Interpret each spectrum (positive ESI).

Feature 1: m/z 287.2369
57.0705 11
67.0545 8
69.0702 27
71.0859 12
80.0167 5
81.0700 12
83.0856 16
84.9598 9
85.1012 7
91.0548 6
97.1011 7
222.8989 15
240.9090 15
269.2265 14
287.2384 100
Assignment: C20H31O+; most likely C20H32O2 as [M+H-H2O]+. No structure assigned. A better scan would help confirm this. Estimated probability 0.78. tR 7.4 min.
Fragment ions: 287.2384 = precursor; 269.2265 = C20H29+ loss of H2O; 97.1011 = C7H13+ loss of C13H18O; 91.0548 = C7H7+ loss of C13H24O; 85.1012 = C6H13+; 83.0856 = C6H11+; 81.0700 = C6H9+; 71.0859 = C5H11+; 69.0702 = C5H9+; 67.0545 = C5H7+; 57.0705 = C4H9+

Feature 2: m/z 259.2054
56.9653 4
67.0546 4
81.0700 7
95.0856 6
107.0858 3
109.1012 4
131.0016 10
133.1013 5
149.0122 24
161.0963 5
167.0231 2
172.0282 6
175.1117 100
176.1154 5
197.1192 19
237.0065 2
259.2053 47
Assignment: [M+H]+ of C18H26O, probably Tonalide, CC(=O)c1cc2c(cc1C)C(C)(C)C(C)CC2(C)C. Estimated probability 0.74. tR 7.5 min.
Possible structures for C18H26O [M+H]+ (probability): Tonalide, CC(=O)c1cc2c(cc1C)C(C)(C)C(C)CC2(C)C (74%); traseolide, CC(=O)c1cc2c(cc1C)C(C)(C)C(C)C2C(C)C (7%); not listed (19%)
Fragment ions: 259.2053 = precursor; 175.1117 = C12H15O+ loss of C6H12; 161.0963 = C11H13O+ loss of C7H14; 133.1013 = C10H13+ loss of C8H14O; 109.1012 = C8H13+ loss of C10H14O; 95.0856 = C7H11+ loss of C11H16O; 81.0700 = C6H9+ loss of C12H18O; 67.0546 = C5H7+ loss of C13H20O

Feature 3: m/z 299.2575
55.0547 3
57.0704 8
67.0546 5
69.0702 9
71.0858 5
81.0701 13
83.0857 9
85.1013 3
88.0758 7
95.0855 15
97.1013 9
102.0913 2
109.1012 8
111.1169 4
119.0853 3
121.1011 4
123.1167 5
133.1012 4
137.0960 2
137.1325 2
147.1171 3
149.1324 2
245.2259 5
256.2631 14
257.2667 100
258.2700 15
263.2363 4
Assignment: The ion is C18H35O3+. Some main peaks are unassigned, so the spectrum may be mixed. tR 7.5 min.

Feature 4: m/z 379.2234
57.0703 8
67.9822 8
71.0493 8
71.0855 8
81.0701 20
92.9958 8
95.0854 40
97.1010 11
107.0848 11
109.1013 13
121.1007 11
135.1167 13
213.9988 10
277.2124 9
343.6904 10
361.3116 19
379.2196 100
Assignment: Small ions: 135.1167 C10H15+, 121.1007 C9H13+, 109.1013 C8H13+, 107.0848 C8H11+, 97.1010 C7H13+, 95.0854 C7H11+, 81.0701 C6H9+, 71.0855 C5H11+, 71.0493 C4H7O+, 57.0703 C4H9+. Formula: undetermined. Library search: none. tR 7.6 min.

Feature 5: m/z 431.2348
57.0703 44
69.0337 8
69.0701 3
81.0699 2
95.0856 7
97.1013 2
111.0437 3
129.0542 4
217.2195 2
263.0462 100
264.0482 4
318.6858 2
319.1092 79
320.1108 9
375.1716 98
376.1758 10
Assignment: C25H36O4P+; most likely C25H35O4P as [M+H]+. No structure assigned. Estimated probability 0.72. tR 7.7 min.
Fragment ions: 375.1716 = C21H28O4P+ loss of C4H8; 319.1092 = C17H20O4P+ loss of C8H16; 263.0462 = C13H12O4P+ loss of C12H24; 95.0856 = C7H11+; 69.0337 = C4H5O+; 57.0703 = C4H9+

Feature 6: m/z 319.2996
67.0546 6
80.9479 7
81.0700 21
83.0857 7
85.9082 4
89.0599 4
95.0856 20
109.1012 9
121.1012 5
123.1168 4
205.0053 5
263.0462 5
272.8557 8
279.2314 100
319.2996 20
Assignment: The ion is C22H39O+. A better scan would help confirm this. Some main peaks are unassigned, so the spectrum may be mixed. tR 7.7 min.

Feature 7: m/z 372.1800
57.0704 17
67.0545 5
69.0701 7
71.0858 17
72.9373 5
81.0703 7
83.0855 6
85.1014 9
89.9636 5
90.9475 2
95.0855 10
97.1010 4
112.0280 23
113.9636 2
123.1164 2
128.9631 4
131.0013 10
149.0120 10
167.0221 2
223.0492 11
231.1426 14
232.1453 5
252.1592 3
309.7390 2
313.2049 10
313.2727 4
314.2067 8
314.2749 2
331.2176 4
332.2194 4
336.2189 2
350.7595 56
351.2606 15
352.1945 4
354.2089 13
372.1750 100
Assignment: Small ions: 97.1010 C7H13+, 95.0855 C7H11+, 85.1014 C6H13+, 83.0855 C6H11+, 81.0703 C6H9+, 71.0858 C5H11+, 69.0701 C5H9+, 67.0545 C5H7+, 57.0704 C4H9+. Formula: undetermined. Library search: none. tR 7.8 min.

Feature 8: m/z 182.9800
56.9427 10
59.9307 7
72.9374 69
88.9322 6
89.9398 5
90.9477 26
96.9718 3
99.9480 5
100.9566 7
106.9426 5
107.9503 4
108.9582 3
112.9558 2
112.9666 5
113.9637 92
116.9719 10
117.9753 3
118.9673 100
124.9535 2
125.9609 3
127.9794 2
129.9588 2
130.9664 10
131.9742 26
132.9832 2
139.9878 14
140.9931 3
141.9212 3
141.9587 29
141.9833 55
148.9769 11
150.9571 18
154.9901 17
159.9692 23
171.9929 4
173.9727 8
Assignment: Likely inorganic or metal-containing ion. Estimated probability 0.80. tR 7.9 min.

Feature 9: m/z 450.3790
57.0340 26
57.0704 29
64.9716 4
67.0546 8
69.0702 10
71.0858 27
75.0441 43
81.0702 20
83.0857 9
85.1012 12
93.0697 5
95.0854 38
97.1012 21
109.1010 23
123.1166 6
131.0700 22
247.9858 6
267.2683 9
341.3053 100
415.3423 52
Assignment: [M+NH4]+ of C24H48O6; a weak lead is 3-(2,3-Dihydroxypropoxy)-2-hydroxypropyl stearate, CCCCCCCCCCCCCCCCCC(=O)OCC(O)COCC(O)CO or something close to it. Class: Glycerolipids. Estimated probability 0.54. tR 8.1 min.
Possible structures for C24H48O6 [M+NH4]+ (probability): 3-(2,3-Dihydroxypropoxy)-2-hydroxypropyl stearate, CCCCCCCCCCCCCCCCCC(=O)OCC(O)COCC(O)CO (54%); CCCCCCCCCCCCCCCCCC(=O)OC(CO)COCC(O)CO (9%); CC(C)CCCCCCCCCCCCCCC(=O)OCC(O)COCC(O)CO (5%); [2-(2,3-dihydroxypropoxy)-3-hydroxypropyl] octadecanoate, CCCCCCCCCCCCCCCCCC(=O)OCC(CO)OCC(O)CO (3%); not listed (29%)
Fragment ions: 415.3423 = C24H47O5+ loss of H2O + NH3; 341.3053 = C21H41O3+ loss of C3H11NO3; 131.0700 = C6H11O3+; 123.1166 = C9H15+; 109.1010 = C8H13+; 97.1012 = C7H13+; 95.0854 = C7H11+; 93.0697 = C7H9+; 85.1012 = C6H13+; 83.0857 = C6H11+; 81.0702 = C6H9+; 75.0441 = C3H7O2+; 71.0858 = C5H11+; 69.0702 = C5H9+; 67.0546 = C5H7+; 57.0704 = C4H9+; 57.0340 = C3H5O+

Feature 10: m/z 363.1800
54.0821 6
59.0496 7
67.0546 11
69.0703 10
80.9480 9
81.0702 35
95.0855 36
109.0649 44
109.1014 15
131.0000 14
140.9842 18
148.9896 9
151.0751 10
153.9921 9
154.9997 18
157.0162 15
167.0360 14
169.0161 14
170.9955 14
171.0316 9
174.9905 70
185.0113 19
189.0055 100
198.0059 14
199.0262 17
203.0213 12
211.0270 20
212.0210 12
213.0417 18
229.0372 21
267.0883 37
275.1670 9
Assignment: Likely metal adduct ion. Estimated probability 0.50. tR 8.2 min.

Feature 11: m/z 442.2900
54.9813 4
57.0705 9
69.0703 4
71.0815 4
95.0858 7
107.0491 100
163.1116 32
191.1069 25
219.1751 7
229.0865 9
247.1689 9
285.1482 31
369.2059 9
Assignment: Small ions: 107.0491 C7H7O+, 95.0858 C7H11+, 57.0705 C4H9+. Formula: undetermined. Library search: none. tR 8.2 min.

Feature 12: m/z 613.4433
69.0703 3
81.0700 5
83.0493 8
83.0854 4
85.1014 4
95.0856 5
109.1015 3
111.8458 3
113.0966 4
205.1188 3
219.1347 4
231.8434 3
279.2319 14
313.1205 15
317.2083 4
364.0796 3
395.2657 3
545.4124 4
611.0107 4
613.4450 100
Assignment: Best ion formula, uncertain: C36H62NaO6+. A better scan would help confirm this. Estimated probability 0.71. tR 8.2 min.
Fragment ions: 613.4450 = precursor; 317.2083 = C18H30NaO3+; 279.2319 = C18H31O2+; 219.1347 = C12H20NaO2+; 113.0966 = C7H13O+; 109.1015 = C8H13+; 95.0856 = C7H11+; 85.1014 = C6H13+; 83.0854 = C6H11+; 83.0493 = C5H7O+; 81.0700 = C6H9+; 69.0703 = C5H9+

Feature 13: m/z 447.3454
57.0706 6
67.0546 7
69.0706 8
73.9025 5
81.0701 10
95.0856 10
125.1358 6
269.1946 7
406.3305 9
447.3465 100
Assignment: Best ion formula, uncertain: C26H48NaO4+. A better scan would help confirm this. Estimated probability 0.71. tR 8.4 min.
Fragment ions: 447.3465 = precursor; 95.0856 = C7H11+; 81.0701 = C6H9+; 69.0706 = C5H9+; 67.0546 = C5H7+; 57.0706 = C4H9+

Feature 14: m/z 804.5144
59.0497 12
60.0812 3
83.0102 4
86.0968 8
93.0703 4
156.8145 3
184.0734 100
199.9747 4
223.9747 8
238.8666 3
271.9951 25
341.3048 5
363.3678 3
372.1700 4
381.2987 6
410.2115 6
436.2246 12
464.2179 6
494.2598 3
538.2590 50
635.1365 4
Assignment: Small ions: 86.0968 C5H12N+, 59.0497 C3H7O+. Formula: undetermined. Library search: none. tR 8.5 min.

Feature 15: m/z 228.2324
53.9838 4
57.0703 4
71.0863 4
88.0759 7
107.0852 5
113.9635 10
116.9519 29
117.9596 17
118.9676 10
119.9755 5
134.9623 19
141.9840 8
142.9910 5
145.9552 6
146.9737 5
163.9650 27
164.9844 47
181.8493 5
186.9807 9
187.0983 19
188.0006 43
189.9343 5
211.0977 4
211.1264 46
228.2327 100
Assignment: The ion is C14H30NO+. May be an in-source fragment. Some main peaks are unassigned, so the spectrum may be mixed. tR 8.6 min.

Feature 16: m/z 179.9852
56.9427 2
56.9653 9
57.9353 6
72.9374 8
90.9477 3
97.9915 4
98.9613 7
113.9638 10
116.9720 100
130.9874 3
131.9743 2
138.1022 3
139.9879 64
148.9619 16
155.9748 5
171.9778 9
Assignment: Probably not a sample metabolite as such: iron adduct ion, FeC5H6N3O+. Estimated probability 0.97. tR 8.7 min.

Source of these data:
Source: Mus musculus
Instrument: Q Exactive
Material: serum
Health: healthy
Treatment: control (no sleep deprivation)
Extract: methanol-water (4:1)
Method: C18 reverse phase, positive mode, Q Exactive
Strain: C57BL/6N
Project: ONR Primary - plasma
